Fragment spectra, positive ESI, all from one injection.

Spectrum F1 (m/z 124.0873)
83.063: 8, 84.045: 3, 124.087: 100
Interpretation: Best ion formula, uncertain: C6H10N3+. A better scan would help confirm this. Eluted at 8.4 min.

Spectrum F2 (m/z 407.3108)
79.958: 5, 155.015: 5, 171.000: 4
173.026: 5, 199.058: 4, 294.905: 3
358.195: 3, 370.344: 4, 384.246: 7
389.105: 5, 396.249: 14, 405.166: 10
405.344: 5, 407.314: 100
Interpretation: Best ion formula, uncertain: C23H44NaO4+. Another ion of the same compound would help confirm this. Eluted at 8.4 min.

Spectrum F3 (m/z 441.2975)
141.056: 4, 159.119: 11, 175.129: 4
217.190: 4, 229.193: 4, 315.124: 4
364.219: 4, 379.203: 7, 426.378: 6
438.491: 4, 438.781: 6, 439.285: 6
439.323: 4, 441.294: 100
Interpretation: Best ion formula, uncertain: C26H42NaO4+. Another ion of the same compound would help confirm this. Eluted at 8.5 min.

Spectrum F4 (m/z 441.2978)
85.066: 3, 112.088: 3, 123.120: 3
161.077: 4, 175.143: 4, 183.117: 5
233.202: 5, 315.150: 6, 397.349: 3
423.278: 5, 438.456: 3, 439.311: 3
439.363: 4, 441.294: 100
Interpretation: Best ion formula, uncertain: C26H42NaO4+. Another ion of the same compound would help confirm this. Eluted at 8.5 min.

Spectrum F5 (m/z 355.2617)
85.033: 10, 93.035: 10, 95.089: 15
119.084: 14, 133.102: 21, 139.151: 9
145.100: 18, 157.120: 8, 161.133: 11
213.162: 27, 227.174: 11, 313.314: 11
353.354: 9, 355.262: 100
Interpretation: Best ion formula, uncertain: C24H35O2+. Eluted at 8.5 min.

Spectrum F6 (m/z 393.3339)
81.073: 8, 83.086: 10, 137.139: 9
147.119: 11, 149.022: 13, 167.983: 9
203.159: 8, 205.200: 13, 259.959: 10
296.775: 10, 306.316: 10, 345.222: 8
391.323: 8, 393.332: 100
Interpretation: Best ion formula, uncertain: C25H45O3+. Eluted at 8.5 min.

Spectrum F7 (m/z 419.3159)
85.103: 49, 97.101: 9 C7H13+, 127.148: 48 C9H19+
149.023: 100 C8H5O3+, 150.026: 7, 154.082: 5
155.014: 6, 165.088: 9, 167.032: 6
257.210: 5 C15H29O3+, 275.152: 6, 293.169: 8
321.149: 7, 419.314: 7 precursor
Interpretation: C26H43O4+; most likely C26H42O4 as [M+H]+. No structure assigned. Likely class: Benzene and substituted derivatives. A better scan would help confirm this. Confidence 0.84. Eluted at 8.6 min.
Chance of each structure for C26H42O4 [M+H]+: Diisononyl phthalate, CC(C)CCCCCCOC(=O)c1ccccc1C(=O)OCCCCCCC(C)C 9% | bis(4,5,5-trimethylhexyl) benzene-1,2-dicarboxylate, CC(CCCOC(=O)c1ccccc1C(=O)OCCCC(C)C(C)(C)C)C(C)(C)C 4% | Octyl decyl phthalate, CCCCCCCCCCOC(=O)c1ccccc1C(=O)OCCCCCCCC 4% | bis(4,5-dimethylheptyl) benzene-1,2-dicarboxylate, CCC(C)C(C)CCCOC(=O)c1ccccc1C(=O)OCCCC(C)C(C)CC 3% | Dinonyl phthalate, CCCCCCCCCOC(=O)c1ccccc1C(=O)OCCCCCCCCC 3% | not listed 77%

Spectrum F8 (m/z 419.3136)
81.071: 10, 85.102: 32 C6H13+, 109.100: 4 C8H13+
119.091: 5, 127.148: 47 C9H19+, 128.152: 8
136.089: 5, 149.023: 100 C8H5O3+, 150.026: 10
161.136: 4, 165.087: 6, 167.030: 13
275.163: 7 C17H23O3+, 276.162: 9
Interpretation: C26H43O4+; most likely C26H42O4 as [M+H]+. No structure assigned. Likely class: Benzene and substituted derivatives. A better scan would help confirm this. Confidence 0.84. Eluted at 8.6 min.
Chance of each structure for C26H42O4 [M+H]+: Diisononyl phthalate, CC(C)CCCCCCOC(=O)c1ccccc1C(=O)OCCCCCCC(C)C 9% | bis(4,5,5-trimethylhexyl) benzene-1,2-dicarboxylate, CC(CCCOC(=O)c1ccccc1C(=O)OCCCC(C)C(C)(C)C)C(C)(C)C 4% | Octyl decyl phthalate, CCCCCCCCCCOC(=O)c1ccccc1C(=O)OCCCCCCCC 4% | bis(4,5-dimethylheptyl) benzene-1,2-dicarboxylate, CCC(C)C(C)CCCOC(=O)c1ccccc1C(=O)OCCCC(C)C(C)CC 3% | Dinonyl phthalate, CCCCCCCCCOC(=O)c1ccccc1C(=O)OCCCCCCCCC 3% | not listed 77%

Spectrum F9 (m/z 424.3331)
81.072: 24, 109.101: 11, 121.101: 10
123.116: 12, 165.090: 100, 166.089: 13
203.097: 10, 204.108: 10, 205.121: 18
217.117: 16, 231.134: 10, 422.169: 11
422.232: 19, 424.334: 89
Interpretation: Small ions: 121.101 C9H13+. No confident formula. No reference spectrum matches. Eluted at 8.6 min.

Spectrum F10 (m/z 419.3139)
85.103: 30, 86.107: 6, 127.102: 8
127.147: 31 C9H19+, 149.023: 100 C8H5O3+, 150.026: 9
167.033: 13 C8H7O4+, 221.052: 4, 275.162: 8 C17H23O3+
293.174: 5 C17H25O4+, 321.140: 8, 417.221: 5
Interpretation: C26H43O4+; most likely C26H42O4 as [M+H]+. No structure assigned. Likely class: Benzene and substituted derivatives. A better scan would help confirm this. Confidence 0.84. Eluted at 8.6 min.
Chance of each structure for C26H42O4 [M+H]+: Diisononyl phthalate, CC(C)CCCCCCOC(=O)c1ccccc1C(=O)OCCCCCCC(C)C 9% | bis(4,5,5-trimethylhexyl) benzene-1,2-dicarboxylate, CC(CCCOC(=O)c1ccccc1C(=O)OCCCC(C)C(C)(C)C)C(C)(C)C 4% | Octyl decyl phthalate, CCCCCCCCCCOC(=O)c1ccccc1C(=O)OCCCCCCCC 4% | bis(4,5-dimethylheptyl) benzene-1,2-dicarboxylate, CCC(C)C(C)CCCOC(=O)c1ccccc1C(=O)OCCCC(C)C(C)CC 3% | Dinonyl phthalate, CCCCCCCCCOC(=O)c1ccccc1C(=O)OCCCCCCCCC 3% | not listed 77%

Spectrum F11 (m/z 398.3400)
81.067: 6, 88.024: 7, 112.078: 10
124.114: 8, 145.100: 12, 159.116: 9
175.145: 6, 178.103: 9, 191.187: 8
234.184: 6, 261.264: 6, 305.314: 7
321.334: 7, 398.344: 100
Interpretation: Best ion formula, uncertain: C27H44NO+. Eluted at 8.6 min.

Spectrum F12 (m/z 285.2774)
85.101: 7 C6H13+, 89.066: 4, 97.066: 6 C6H9O+
139.113: 8 C9H15O+, 159.134: 6, 173.154: 5 C10H21O2+
187.173: 5, 257.248: 100 C16H33O2+, 258.246: 7
261.893: 9, 275.256: 18, 276.259: 4
279.893: 5, 285.279: 51 precursor
Interpretation: [M+H]+ of C18H36O2; a weak lead is ethyl hexadecanoate, CCCCCCCCCCCCCCCC(=O)OCC or something close to it. Likely class: Fatty Acyls. Confidence 0.56. Eluted at 8.6 min.
Chance of each structure for C18H36O2 [M+H]+: ethyl hexadecanoate, CCCCCCCCCCCCCCCC(=O)OCC 56% | not listed 44%

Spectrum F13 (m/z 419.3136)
85.103: 37, 121.028: 4 C7H5O2+, 127.147: 19 C9H19+
149.022: 100 C8H5O3+, 150.026: 9, 167.036: 5
293.171: 6, 419.317: 4 precursor
Interpretation: C26H43O4+; most likely C26H42O4 as [M+H]+. No structure assigned. Likely class: Benzene and substituted derivatives. A better scan would help confirm this. Confidence 0.84. Eluted at 8.6 min.
Chance of each structure for C26H42O4 [M+H]+: Diisononyl phthalate, CC(C)CCCCCCOC(=O)c1ccccc1C(=O)OCCCCCCC(C)C 9% | bis(4,5,5-trimethylhexyl) benzene-1,2-dicarboxylate, CC(CCCOC(=O)c1ccccc1C(=O)OCCCC(C)C(C)(C)C)C(C)(C)C 4% | Octyl decyl phthalate, CCCCCCCCCCOC(=O)c1ccccc1C(=O)OCCCCCCCC 4% | bis(4,5-dimethylheptyl) benzene-1,2-dicarboxylate, CCC(C)C(C)CCCOC(=O)c1ccccc1C(=O)OCCCC(C)C(C)CC 3% | Dinonyl phthalate, CCCCCCCCCOC(=O)c1ccccc1C(=O)OCCCCCCCCC 3% | not listed 77%

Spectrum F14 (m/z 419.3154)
85.103: 36, 127.147: 42 C9H19+, 149.022: 100 C8H5O3+
150.023: 8, 203.040: 4, 275.165: 5 C17H23O3+
293.170: 6
Interpretation: C26H43O4+; most likely C26H42O4 as [M+H]+. No structure assigned. Likely class: Benzene and substituted derivatives. A better scan would help confirm this. Confidence 0.84. Eluted at 8.6 min.
Chance of each structure for C26H42O4 [M+H]+: Diisononyl phthalate, CC(C)CCCCCCOC(=O)c1ccccc1C(=O)OCCCCCCC(C)C 9% | bis(4,5,5-trimethylhexyl) benzene-1,2-dicarboxylate, CC(CCCOC(=O)c1ccccc1C(=O)OCCCC(C)C(C)(C)C)C(C)(C)C 4% | Octyl decyl phthalate, CCCCCCCCCCOC(=O)c1ccccc1C(=O)OCCCCCCCC 4% | bis(4,5-dimethylheptyl) benzene-1,2-dicarboxylate, CCC(C)C(C)CCCOC(=O)c1ccccc1C(=O)OCCCC(C)C(C)CC 3% | Dinonyl phthalate, CCCCCCCCCOC(=O)c1ccccc1C(=O)OCCCCCCCCC 3% | not listed 77%

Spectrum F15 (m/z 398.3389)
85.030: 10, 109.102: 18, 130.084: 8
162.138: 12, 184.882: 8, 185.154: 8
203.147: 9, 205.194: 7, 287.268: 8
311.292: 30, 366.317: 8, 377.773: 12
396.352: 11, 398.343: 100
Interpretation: Best ion formula, uncertain: C27H44NO+. A better scan would help confirm this. Eluted at 8.6 min.

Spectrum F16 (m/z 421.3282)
85.104: 2, 127.127: 1, 127.149: 5 C9H19+
128.154: 1, 149.023: 12 C8H5O3+, 150.023: 1
167.030: 1, 275.162: 1, 293.175: 1 C17H25O4+
333.274: 2, 334.281: 1, 421.328: 100 precursor
Interpretation: Best ion formula, uncertain: C26H45O4+. A better scan would help confirm this. Confidence 0.82. Eluted at 8.6 min.

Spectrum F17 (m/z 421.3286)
85.104: 4, 86.107: 1, 127.147: 7 C9H19+
149.023: 25 C8H5O3+, 150.025: 2, 167.035: 3
333.270: 2, 334.274: 1, 419.279: 2
421.327: 100 precursor
Interpretation: Best ion formula, uncertain: C26H45O4+. A better scan would help confirm this. Confidence 0.83. Eluted at 8.7 min.

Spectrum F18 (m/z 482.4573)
224.235: 11, 236.236: 89 C16H30N+, 237.240: 11
252.266: 13 C17H34N+, 254.247: 9 C16H32NO+, 264.266: 100 C18H34N+
265.270: 23, 282.277: 13 C18H36NO+, 441.295: 18
442.301: 7, 446.436: 18 C30H56NO+, 447.438: 8
464.446: 98 C30H58NO2+, 465.449: 35
Interpretation: Tentatively the lipid Cer 30:1;O2 (C30H59NO3, [M+H]+). Confidence 0.61. Eluted at 8.7 min.

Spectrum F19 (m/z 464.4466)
126.022: 8, 224.233: 13, 236.236: 100 C16H30N+
237.237: 18, 252.264: 14, 254.247: 22 C16H32NO+
264.267: 94 C18H34N+, 265.271: 26, 282.274: 24
283.289: 8, 434.431: 12, 446.434: 12 C30H56NO+
447.443: 7, 464.444: 74 precursor
Interpretation: Best ion formula, uncertain: C30H58NO2+. A better scan would help confirm this. Confidence 0.85. Eluted at 8.7 min.

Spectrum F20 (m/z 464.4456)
95.086: 5 C7H11+, 224.238: 8 C15H30N+, 236.235: 47 C16H30N+
237.234: 5, 252.269: 11 C17H34N+, 264.266: 100 C18H34N+
265.267: 21, 282.277: 10 C18H36NO+, 446.444: 11
464.449: 44 precursor
Interpretation: Best ion formula, uncertain: C30H58NO2+. A better scan would help confirm this. Confidence 0.85. Eluted at 8.7 min.

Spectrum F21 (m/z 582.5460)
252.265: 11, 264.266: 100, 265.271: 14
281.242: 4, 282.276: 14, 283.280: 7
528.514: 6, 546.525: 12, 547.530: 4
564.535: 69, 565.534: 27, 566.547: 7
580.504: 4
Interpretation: Composition C36H72NO4+; not identified further. A better scan would help confirm this. Much of the strong signal is not assigned to this ion. Eluted at 8.7 min.

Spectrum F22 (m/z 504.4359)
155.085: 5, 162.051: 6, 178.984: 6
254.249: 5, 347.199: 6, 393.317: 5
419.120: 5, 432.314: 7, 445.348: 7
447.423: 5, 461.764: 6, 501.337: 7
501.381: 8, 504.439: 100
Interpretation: Composition C30H59NNaO3+; not identified further. Another ion of the same compound would help confirm this. Eluted at 8.7 min.

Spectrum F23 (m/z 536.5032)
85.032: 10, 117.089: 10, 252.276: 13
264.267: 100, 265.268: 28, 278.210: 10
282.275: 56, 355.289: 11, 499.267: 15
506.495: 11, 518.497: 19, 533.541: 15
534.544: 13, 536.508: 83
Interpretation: Precursor loses H2O to 518.497, CH2O to 506.495. No confident formula. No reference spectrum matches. Eluted at 8.7 min.

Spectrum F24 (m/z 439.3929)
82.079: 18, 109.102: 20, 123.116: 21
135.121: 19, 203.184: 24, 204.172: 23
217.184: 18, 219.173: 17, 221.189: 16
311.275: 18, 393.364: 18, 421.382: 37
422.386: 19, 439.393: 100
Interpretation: Composition C31H51O+; not identified further. A better scan would help confirm this. Eluted at 8.7 min.

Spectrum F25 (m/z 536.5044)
160.112: 5 C11H14N+, 184.077: 6, 252.266: 24 C17H34N+
253.268: 11, 264.267: 100 C18H34N+, 265.271: 22
282.280: 14 C18H36NO+, 499.299: 7, 506.495: 6 C33H64NO2+
518.492: 33 C34H64NO2+, 519.489: 10, 533.332: 9
534.414: 7, 536.506: 60 precursor
Interpretation: C34H66NO3+; most likely C34H65NO3 as [M+H]+. No structure assigned. Likely class: Sphingolipids. Confidence 0.92. Eluted at 8.7 min.

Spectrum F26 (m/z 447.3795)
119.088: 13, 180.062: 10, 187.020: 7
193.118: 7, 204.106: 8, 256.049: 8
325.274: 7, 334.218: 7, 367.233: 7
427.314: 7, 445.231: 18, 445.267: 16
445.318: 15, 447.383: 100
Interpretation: Best ion formula, uncertain: C29H51O3+. A better scan would help confirm this. Eluted at 8.7 min.

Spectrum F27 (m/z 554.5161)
111.118: 11, 187.099: 10, 226.135: 10
236.234: 10, 252.272: 15, 264.266: 100 C18H34N+
265.275: 11, 282.277: 31 C18H36NO+, 518.495: 15 C34H64NO2+
536.500: 57 C34H66NO3+, 551.626: 45, 552.400: 11
552.496: 13, 552.640: 17
Interpretation: Best ion formula, uncertain: C34H68NO4+. A better scan would help confirm this. Confidence 0.86. Eluted at 8.7 min.

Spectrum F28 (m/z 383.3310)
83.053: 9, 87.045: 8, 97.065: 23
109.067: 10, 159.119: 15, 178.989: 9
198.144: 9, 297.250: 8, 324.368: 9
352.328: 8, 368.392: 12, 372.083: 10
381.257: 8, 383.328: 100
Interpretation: Best ion formula, uncertain: C27H43O+. A better scan would help confirm this. Eluted at 8.8 min.

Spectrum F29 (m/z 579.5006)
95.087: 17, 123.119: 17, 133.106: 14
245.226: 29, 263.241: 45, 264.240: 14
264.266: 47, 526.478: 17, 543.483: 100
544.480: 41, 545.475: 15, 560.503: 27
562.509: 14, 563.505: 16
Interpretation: Composition C36H67O5+; not identified further. A better scan would help confirm this. Eluted at 8.8 min.

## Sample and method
Species: Homo sapiens
MS platform: impact
Material: feces
Clinical group: healthy
Method: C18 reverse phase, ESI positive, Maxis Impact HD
Extract: ethanol-water (9:1)
Time: day 12
Project: Malawi Legume Study
